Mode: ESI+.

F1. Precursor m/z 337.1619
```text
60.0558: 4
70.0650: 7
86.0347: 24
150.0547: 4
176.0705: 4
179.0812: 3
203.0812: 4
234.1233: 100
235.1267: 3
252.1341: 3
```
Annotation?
Low-mass fragments fit 70.0650 C4H8N+. Collision energy 27.5.

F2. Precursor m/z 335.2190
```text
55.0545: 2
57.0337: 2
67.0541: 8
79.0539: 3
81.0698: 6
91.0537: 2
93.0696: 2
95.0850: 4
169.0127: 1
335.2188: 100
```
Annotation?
Likely formula C18H32O4 ([M+Na]+, ion C18H32NaO4+). Collision energy 27.5.
Peaks:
  m/z 335.2188 C18H32NaO4+ (precursor)
  m/z 95.0850 C7H11+
  m/z 93.0696 C7H9+
  m/z 91.0537 C7H7+
  m/z 81.0698 C6H9+
  m/z 79.0539 C6H7+
  m/z 67.0541 C5H7+
  m/z 57.0337 C3H5O+
  m/z 55.0545 C4H7+

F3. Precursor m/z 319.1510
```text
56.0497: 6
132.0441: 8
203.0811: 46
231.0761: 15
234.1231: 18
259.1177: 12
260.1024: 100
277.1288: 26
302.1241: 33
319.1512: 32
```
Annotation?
Likely formula C14H18N6O3 ([M+H]+, ion C14H19N6O3+). Collision energy 27.5.
Peaks:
  m/z 319.1512 C14H19N6O3+ (precursor)
  m/z 302.1241 C14H16N5O3+ loss of NH3
  m/z 277.1288 C13H17N4O3+ loss of CH2N2
  m/z 260.1024 C13H14N3O3+ loss of CH5N3
  m/z 259.1177 C13H15N4O2+ loss of CH4N2O
  m/z 234.1231 C12H16N3O2+ loss of C2H3N3O
  m/z 231.0761 C12H11N2O3+ loss of C2H8N4
  m/z 203.0811 C11H11N2O2+
  m/z 132.0441 C8H6NO+
  m/z 56.0497 C3H6N+
Possible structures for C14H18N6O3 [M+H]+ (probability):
  COc1cc(OC)c(C2=NC3N=C(N)NC(N)=C3N2)c(OC)c1, p=4%
  COc1cc(OC)c(C2=NC3N=C(N)NC(N)=C3N2)cc1OC, p=4%
  N=C(N)NCCCCNC(=O)c1ccc2[nH]c(=O)c(=O)[nH]c2c1 (in silico), p=4%
  something else, p=88%

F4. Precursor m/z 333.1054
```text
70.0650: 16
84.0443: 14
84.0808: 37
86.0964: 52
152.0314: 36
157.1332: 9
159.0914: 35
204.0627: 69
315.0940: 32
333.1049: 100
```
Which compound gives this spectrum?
Best ion formula, uncertain: C14H18N2NaO6+. Collision energy 27.5.
Peaks:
  m/z 333.1049 C14H18N2NaO6+ (precursor)
  m/z 315.0940 C14H16N2NaO5+ loss of H2O
  m/z 204.0627 C9H11NNaO3+
  m/z 159.0914 C10H11N2+
  m/z 152.0314 C5H7NNaO3+
  m/z 86.0964 C5H12N+
  m/z 84.0808 C5H10N+
  m/z 84.0443 C4H6NO+
  m/z 70.0650 C4H8N+
Possible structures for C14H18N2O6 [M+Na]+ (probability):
  alpha-Glutamyl-Tyrosine, NC(CCC(=O)O)C(=O)NC(Cc1ccc(O)cc1)C(=O)O, p=16%
  Glutamyltyrosine, NC(CCC(=O)NC(Cc1ccc(O)cc1)C(=O)O)C(=O)O, p=11%
  something else, p=73%

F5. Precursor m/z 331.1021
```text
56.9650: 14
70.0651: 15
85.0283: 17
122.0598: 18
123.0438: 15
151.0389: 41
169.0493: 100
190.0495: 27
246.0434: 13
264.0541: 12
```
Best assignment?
Mass differences fit C6H10O5 to 169.0493, C6H12O6 to 151.0389. Low-mass fragments fit 123.0438 C7H7O2+, 122.0598 C7H8NO+, 85.0283 C4H5O2+, 70.0651 C4H8N+. Collision energy 27.5.

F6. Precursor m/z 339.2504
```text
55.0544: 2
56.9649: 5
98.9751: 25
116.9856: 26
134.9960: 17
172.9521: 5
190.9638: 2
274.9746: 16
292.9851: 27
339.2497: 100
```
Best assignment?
Low-mass fragments fit 55.0544 C4H7+. Collision energy 27.5.

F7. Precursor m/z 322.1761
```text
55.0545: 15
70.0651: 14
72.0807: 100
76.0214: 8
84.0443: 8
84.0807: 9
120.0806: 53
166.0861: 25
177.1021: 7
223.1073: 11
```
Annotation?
[M+H]+ of C16H23N3O4; a weak lead is Val-Gly-Phe, CC(C)C(N)C(=O)NCC(=O)NC(Cc1ccccc1)C(=O)O or something close to it. Likely class: Polypeptides. Collision energy 27.5.
Peaks:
  m/z 223.1073 C11H15N2O3+ loss of C5H9NO
  m/z 177.1021 C10H13N2O+
  m/z 166.0861 C9H12NO2+
  m/z 120.0806 C8H10N+
  m/z 84.0807 C5H10N+
  m/z 84.0443 C4H6NO+
  m/z 72.0807 C4H10N+
  m/z 70.0651 C4H8N+
  m/z 55.0545 C4H7+
Possible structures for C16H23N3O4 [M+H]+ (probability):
  Val-Gly-Phe, CC(C)C(N)C(=O)NCC(=O)NC(Cc1ccccc1)C(=O)O, p=62%
  something else, p=38%

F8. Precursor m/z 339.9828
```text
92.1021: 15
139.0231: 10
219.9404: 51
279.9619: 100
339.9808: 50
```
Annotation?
Reads as inorganic or metal-containing ion. Collision energy 27.5.

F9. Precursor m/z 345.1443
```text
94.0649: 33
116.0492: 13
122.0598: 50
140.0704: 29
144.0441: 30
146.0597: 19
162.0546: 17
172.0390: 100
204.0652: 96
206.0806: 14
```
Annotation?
Ranked ion formulas (unconfirmed): C18H21N2O5+, score 0.78. Top candidate: [M+H]+ of C18H20N2O5. Assuming C18H21N2O5+: assigned ions: 206.0806 C11H12NO3+, 204.0652 C11H10NO3+, 172.0390 C10H6NO2+, 162.0546 C9H8NO2+, 146.0597 C9H8NO+, 144.0441 C9H6NO+, 140.0704 C7H10NO2+, 122.0598 C7H8NO+, 116.0492 C8H6N+, 94.0649 C6H8N+. Collision energy 27.5.

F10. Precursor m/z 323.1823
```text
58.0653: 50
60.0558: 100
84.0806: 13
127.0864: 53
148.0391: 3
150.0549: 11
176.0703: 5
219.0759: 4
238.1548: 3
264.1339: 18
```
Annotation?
Best ion formula, uncertain: C14H23N6O3+. Collision energy 27.5.
Peaks:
  m/z 264.1339 C13H18N3O3+ loss of CH5N3
  m/z 176.0703 C10H10NO2+
  m/z 150.0549 C8H8NO2+
  m/z 127.0864 C6H11N2O+
  m/z 84.0806 C5H10N+
  m/z 58.0653 C3H8N+

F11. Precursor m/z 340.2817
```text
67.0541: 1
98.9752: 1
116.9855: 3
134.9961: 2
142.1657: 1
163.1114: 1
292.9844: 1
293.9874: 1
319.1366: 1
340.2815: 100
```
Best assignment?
Low-mass fragments fit 67.0541 C5H7+. Collision energy 27.5.

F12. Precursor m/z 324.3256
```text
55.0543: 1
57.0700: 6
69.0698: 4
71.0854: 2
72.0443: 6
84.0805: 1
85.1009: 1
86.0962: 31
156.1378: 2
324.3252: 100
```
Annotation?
[M+H]+ of C21H41NO; a weak lead is 1-piperidin-1-ylhexadecan-1-one, CCCCCCCCCCCCCCCC(=O)N1CCCCC1 or something close to it. Likely class: Piperidines. Collision energy 27.5.
Peaks:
  m/z 324.3252 C21H42NO+ (precursor)
  m/z 156.1378 C9H18NO+
  m/z 86.0962 C5H12N+
  m/z 72.0443 C3H6NO+
  m/z 71.0854 C5H11+
  m/z 69.0698 C5H9+
  m/z 57.0700 C4H9+
Possible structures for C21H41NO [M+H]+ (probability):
  1-piperidin-1-ylhexadecan-1-one, CCCCCCCCCCCCCCCC(=O)N1CCCCC1, p=65%
  something else, p=35%

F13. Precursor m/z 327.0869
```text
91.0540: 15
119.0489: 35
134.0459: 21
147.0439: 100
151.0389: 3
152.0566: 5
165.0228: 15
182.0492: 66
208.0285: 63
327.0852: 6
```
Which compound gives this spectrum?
Best ion formula, uncertain: C11H15N6O4S+. Collision energy 27.5.
Peaks:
  m/z 327.0852 C11H15N6O4S+ (precursor)
  m/z 208.0285 C7H6N5OS+
  m/z 182.0492 C6H8N5S+
  m/z 165.0228 C6H5N4S+
  m/z 152.0566 C5H6N5O+
  m/z 134.0459 C5H4N5+
  m/z 91.0540 C7H7+
Possible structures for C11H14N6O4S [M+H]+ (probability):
  CSc1nc(NC(=O)NC(C(=O)O)C(C)O)c2[nH]cnc2n1, p=13%
  something else, p=87%

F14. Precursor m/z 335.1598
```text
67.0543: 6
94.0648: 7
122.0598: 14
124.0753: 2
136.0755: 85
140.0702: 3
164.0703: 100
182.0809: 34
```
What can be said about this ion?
Ranked ion formulas (unconfirmed): C17H23N2O5+, score 0.89. Top candidate: [M+H]+ of C17H22N2O5. Assuming C17H23N2O5+: main product ions: 182.0809 C9H12NO3+, 164.0703 C9H10NO2+, 136.0755 C8H10NO+, 122.0598 C7H8NO+, 94.0648 C6H8N+, 67.0543 C5H7+. Collision energy 27.5.

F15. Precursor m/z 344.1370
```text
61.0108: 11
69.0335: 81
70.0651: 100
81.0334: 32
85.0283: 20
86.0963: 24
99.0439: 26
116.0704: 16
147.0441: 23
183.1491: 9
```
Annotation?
Ranked ion formulas (unconfirmed): C12H26NO8S+, score 0.79. Assuming C12H26NO8S+: peaks explained: 147.0441 C9H7O2+, 99.0439 C5H7O2+, 85.0283 C4H5O2+, 81.0334 C5H5O+, 69.0335 C4H5O+, 61.0108 C2H5S+. Collision energy 27.5.

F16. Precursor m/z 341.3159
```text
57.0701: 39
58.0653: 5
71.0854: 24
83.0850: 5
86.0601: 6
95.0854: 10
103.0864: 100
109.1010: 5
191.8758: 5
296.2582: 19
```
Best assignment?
Likely formula C20H40N2O2 ([M+H]+, ion C20H41N2O2+). Likely class: Carboxylic acids and derivatives. Collision energy 27.5.
Peaks:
  m/z 296.2582 C18H34NO2+ loss of C2H7N
  m/z 109.1010 C8H13+
  m/z 103.0864 C4H11N2O+
  m/z 95.0854 C7H11+
  m/z 86.0601 C4H8NO+
  m/z 83.0850 C6H11+
  m/z 71.0854 C5H11+
  m/z 58.0653 C3H8N+
  m/z 57.0701 C4H9+

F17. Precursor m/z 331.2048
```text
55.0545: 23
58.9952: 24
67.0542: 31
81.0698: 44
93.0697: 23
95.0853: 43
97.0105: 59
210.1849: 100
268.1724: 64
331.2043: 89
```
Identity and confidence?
Likely formula C16H30N2O3S ([M+H]+, ion C16H31N2O3S+). Collision energy 27.5.
Peaks:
  m/z 331.2043 C16H31N2O3S+ (precursor)
  m/z 268.1724 C15H26NOS+ loss of CH5NO2
  m/z 210.1849 C13H24NO+
  m/z 97.0105 C5H5S+
  m/z 95.0853 C7H11+
  m/z 93.0697 C7H9+
  m/z 81.0698 C6H9+
  m/z 67.0542 C5H7+
  m/z 58.9952 C2H3S+
  m/z 55.0545 C4H7+

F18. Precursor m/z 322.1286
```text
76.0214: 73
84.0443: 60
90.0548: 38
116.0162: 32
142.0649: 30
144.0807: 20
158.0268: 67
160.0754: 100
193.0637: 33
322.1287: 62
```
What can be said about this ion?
Mass differences fit C6H10O5 to 160.0754, C6H12O6 to 142.0649. Low-mass fragments fit 144.0807 C10H10N+, 142.0649 C10H8N+, 90.0548 C3H8NO2+, 84.0443 C4H6NO+. Collision energy 27.5.

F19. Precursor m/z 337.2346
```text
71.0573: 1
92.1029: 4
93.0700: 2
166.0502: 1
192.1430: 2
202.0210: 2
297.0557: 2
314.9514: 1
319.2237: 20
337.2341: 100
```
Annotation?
Best ion formula, uncertain: C18H34NaO4+. Collision energy 27.5.
Peaks:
  m/z 337.2341 C18H34NaO4+ (precursor)
  m/z 319.2237 C18H32NaO3+ loss of H2O
  m/z 93.0700 C7H9+

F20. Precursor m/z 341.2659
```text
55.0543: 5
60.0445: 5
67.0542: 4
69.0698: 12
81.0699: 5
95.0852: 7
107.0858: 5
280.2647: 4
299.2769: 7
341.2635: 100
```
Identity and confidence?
Low-mass fragments fit 107.0858 C8H11+, 95.0852 C7H11+, 81.0699 C6H9+, 69.0698 C5H9+, 67.0542 C5H7+, 60.0445 C2H6NO+, 55.0543 C4H7+. Collision energy 27.5.

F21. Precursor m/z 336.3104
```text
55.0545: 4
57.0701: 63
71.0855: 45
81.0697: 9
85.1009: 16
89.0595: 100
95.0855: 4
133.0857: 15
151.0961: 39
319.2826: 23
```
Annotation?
[M+NH4]+ of C18H38O4; probably Triethylene Glycol Monododecyl Ether, CCCCCCCCCCCCOCCOCCOCCO or a near isomer. Collision energy 27.5.
Peaks:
  m/z 319.2826 C18H39O4+ loss of NH3
  m/z 151.0961 C6H15O4+
  m/z 85.1009 C6H13+
  m/z 81.0697 C6H9+
  m/z 71.0855 C5H11+
  m/z 57.0701 C4H9+
  m/z 55.0545 C4H7+
Possible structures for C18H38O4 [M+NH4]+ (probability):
  Triethylene Glycol Monododecyl Ether, CCCCCCCCCCCCOCCOCCOCCO, p=78%
  2-[2-[2-(10-methylundecoxy)ethoxy]ethoxy]ethanol, CC(C)CCCCCCCCCOCCOCCOCCO, p=3%
  something else, p=19%

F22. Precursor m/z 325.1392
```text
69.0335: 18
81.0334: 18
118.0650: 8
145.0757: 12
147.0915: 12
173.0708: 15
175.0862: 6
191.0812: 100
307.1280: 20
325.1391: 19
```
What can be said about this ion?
Likely Quinoxalinedione + 2Methyl +, Cc1cc2[nH]c(=O)c(=O)n(CC(O)C(O)C(O)CO)c2cc1C (C15H20N2O6, [M+H]+). Likely class: Diazanaphthalenes. Collision energy 27.5.
Peaks:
  m/z 325.1391 C15H21N2O6+ (precursor)
  m/z 307.1280 C15H19N2O5+ loss of H2O
  m/z 191.0812 C10H11N2O2+
  m/z 175.0862 C10H11N2O+
  m/z 173.0708 C10H9N2O+
  m/z 147.0915 C9H11N2+
  m/z 145.0757 C9H9N2+
  m/z 118.0650 C8H8N+
  m/z 81.0334 C5H5O+
  m/z 69.0335 C4H5O+
Possible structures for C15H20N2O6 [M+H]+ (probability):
  Quinoxalinedione + 2Methyl +, Cc1cc2[nH]c(=O)c(=O)n(CC(O)C(O)C(O)CO)c2cc1C, p=76%
  Cc1cc2[nH]c(=O)c(=O)[nH]c2c(CC(O)C(O)C(O)CO)c1C, p=5%
  something else, p=19%

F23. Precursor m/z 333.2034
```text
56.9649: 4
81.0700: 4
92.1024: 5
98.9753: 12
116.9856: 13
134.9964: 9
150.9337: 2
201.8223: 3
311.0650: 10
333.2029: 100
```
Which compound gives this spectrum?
Low-mass fragments fit 81.0700 C6H9+. Collision energy 27.5.

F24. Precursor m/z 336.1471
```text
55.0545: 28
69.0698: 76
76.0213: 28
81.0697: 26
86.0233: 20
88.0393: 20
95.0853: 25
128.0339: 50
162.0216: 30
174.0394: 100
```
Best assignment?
Ranked ion formulas (unconfirmed): C14H26NO6S+, score 0.86. Top candidate: [M+H]+ of C14H25NO6S. Assuming C14H26NO6S+: peaks explained: 174.0394 C6H8NO5+, 162.0216 C5H8NO3S+, 128.0339 C5H6NO3+, 95.0853 C7H11+, 88.0393 C3H6NO2+, 86.0233 C3H4NO2+, 81.0697 C6H9+, 76.0213 C2H6NS+, 69.0698 C5H9+, 55.0545 C4H7+. Collision energy 27.5.

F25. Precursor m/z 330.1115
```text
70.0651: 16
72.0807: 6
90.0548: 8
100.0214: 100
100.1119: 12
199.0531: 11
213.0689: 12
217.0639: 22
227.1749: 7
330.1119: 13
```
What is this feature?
Likely formula C13H19N3O5S ([M+H]+, ion C13H20N3O5S+). Collision energy 27.5.
Peaks:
  m/z 330.1119 C13H20N3O5S+ (precursor)
  m/z 217.0639 C8H13N2O3S+
  m/z 213.0689 C9H13N2O2S+
  m/z 199.0531 C8H11N2O2S+
  m/z 100.1119 C6H14N+
  m/z 100.0214 C4H6NS+
  m/z 90.0548 C3H8NO2+
  m/z 72.0807 C4H10N+
  m/z 70.0651 C4H8N+

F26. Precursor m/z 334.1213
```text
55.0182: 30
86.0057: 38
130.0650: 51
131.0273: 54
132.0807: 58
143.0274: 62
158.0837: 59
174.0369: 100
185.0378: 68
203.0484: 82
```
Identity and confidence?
Ranked ion formulas (unconfirmed): C16H20N3O3S+, score 0.53. Top candidate: [M+H]+ of C16H19N3O3S. Assuming C16H20N3O3S+: fragments: 174.0369 C10H8NS+, 143.0274 C5H7N2OS+, 132.0807 C9H10N+, 131.0273 C4H7N2OS+, 130.0650 C9H8N+, 86.0057 C3H4NS+, 55.0182 C3H3O+. Collision energy 27.5.

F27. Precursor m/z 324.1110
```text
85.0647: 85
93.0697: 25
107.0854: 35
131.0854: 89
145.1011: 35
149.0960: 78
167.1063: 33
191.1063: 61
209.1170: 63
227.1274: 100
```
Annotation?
Low-mass fragments fit 149.0960 C10H13O+, 145.1011 C11H13+, 131.0854 C10H11+, 107.0854 C8H11+, 93.0697 C7H9+, 85.0647 C5H9O+. Collision energy 27.5.

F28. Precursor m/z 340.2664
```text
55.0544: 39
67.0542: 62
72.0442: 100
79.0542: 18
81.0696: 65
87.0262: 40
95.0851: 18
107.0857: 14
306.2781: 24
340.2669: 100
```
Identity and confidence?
Ranked ion formulas (unconfirmed): C20H38NOS+, score 0.37. Mass differences fit H2S to 306.2781. Low-mass fragments fit 107.0857 C8H11+, 95.0851 C7H11+, 81.0696 C6H9+, 79.0542 C6H7+, 72.0442 C3H6NO+, 67.0542 C5H7+, 55.0544 C4H7+. Collision energy 27.5.

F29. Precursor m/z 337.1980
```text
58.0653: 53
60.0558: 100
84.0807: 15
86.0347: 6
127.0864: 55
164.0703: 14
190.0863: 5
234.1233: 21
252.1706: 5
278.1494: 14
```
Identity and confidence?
Ranked ion formulas (unconfirmed): C15H25N6O3+, score 0.27. Low-mass fragments fit 127.0864 C6H11N2O+, 84.0807 C5H10N+, 58.0653 C3H8N+. Collision energy 27.5.

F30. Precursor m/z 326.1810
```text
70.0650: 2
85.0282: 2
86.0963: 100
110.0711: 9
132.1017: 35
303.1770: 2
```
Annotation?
Ranked ion formulas (unconfirmed): C13H28NO8+, score 0.65. Low-mass fragments fit 132.1017 C6H14NO2+, 86.0963 C5H12N+. Collision energy 27.5.

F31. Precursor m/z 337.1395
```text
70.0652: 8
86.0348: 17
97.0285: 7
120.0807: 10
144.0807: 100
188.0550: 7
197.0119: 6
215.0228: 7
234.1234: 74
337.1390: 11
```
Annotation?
Low-mass fragments fit 144.0807 C10H10N+, 120.0807 C8H10N+, 97.0285 C5H5O2+, 70.0652 C4H8N+. Collision energy 27.5.

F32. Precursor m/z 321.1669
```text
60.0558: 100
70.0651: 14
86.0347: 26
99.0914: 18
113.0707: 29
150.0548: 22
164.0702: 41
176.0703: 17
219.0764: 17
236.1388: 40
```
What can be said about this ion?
Ranked ion formulas (unconfirmed): C14H21N6O3+, score 0.38. Low-mass fragments fit 113.0707 C5H9N2O+, 99.0914 C5H11N2+, 70.0651 C4H8N+. Collision energy 27.5.

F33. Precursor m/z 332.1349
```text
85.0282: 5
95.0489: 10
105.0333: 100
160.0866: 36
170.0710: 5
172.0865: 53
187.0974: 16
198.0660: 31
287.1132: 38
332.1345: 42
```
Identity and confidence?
Ranked ion formulas (unconfirmed): C15H18N5O4+, score 0.39. Mass differences fit CH3NO to 287.1132. Low-mass fragments fit 172.0865 C10H10N3+, 170.0710 C10H8N3+, 160.0866 C9H10N3+, 95.0489 C6H7O+, 85.0282 C4H5O2+. Collision energy 27.5.

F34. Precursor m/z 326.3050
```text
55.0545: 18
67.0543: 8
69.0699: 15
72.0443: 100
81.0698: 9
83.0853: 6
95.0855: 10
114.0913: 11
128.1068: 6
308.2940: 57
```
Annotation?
A weak lead: FA 18:1;O amide of dimethylamine, C20H39NO2, [M+H]+. Collision energy 27.5.
Peaks:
  m/z 308.2940 C20H38NO+ loss of H2O
  m/z 128.1068 C7H14NO+
  m/z 114.0913 C6H12NO+
  m/z 95.0855 C7H11+
  m/z 83.0853 C6H11+
  m/z 81.0698 C6H9+
  m/z 72.0443 C3H6NO+
  m/z 69.0699 C5H9+
  m/z 67.0543 C5H7+
  m/z 55.0545 C4H7+

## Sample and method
Organism listed for the study: Glycine max
Instrument: Q Exactive
Project: Reference metabolome of Glycine max, several tissues, redundant spectra removed
